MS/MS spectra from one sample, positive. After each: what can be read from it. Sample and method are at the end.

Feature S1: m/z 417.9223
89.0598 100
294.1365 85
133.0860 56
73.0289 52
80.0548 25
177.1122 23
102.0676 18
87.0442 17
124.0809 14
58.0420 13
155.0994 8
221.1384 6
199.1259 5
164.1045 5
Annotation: By mass alone: 89.0598 C4H9O2+, 87.0442 C4H7O2+, 73.0289 C3H5O2+. The spectrum may be mixed. Retention 9.2 min. Energy setting: 30.

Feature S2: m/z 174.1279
174.1280 100 C12H16N+ precursor
132.0808 18 C9H10N+ (loss of C3H6)
68.0448 8
118.0653 7 C8H8N+ (loss of C4H8)
159.1047 4 C11H13N+•
145.0888 4 C10H11N+•
87.0441 3
151.9388 3
88.0216 3
68.0410 3
158.0963 3 C11H12N+ (loss of CH4)
57.0705 2 C4H9+
131.0733 2 C9H9N+•
86.9576 2
Annotation: [M+H]+ of C12H15N; best candidate, uncertain: 2,2,4-Trimethyl-1,2-dihydroquinoline, CC1=CC(C)(C)Nc2ccccc21. Likely class: Quinolines and derivatives. Retention 9.3 min. Energy setting: 30.
Candidates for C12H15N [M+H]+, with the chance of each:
2,2,4-Trimethyl-1,2-dihydroquinoline, CC1=CC(C)(C)Nc2ccccc21 0.62
not listed 0.38

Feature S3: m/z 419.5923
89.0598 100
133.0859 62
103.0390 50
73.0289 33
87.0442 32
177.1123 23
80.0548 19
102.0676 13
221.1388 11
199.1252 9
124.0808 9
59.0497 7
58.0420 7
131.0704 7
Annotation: By mass alone: 131.0704 C6H11O3+, 103.0390 C4H7O3+, 89.0598 C4H9O2+, 87.0442 C4H7O2+, 73.0289 C3H5O2+, 59.0497 C3H7O+. The spectrum may be mixed. Retention 9.3 min. Energy setting: 30.

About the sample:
Acquired on: Thermo Scientific Q Exactive Plus
MassIVE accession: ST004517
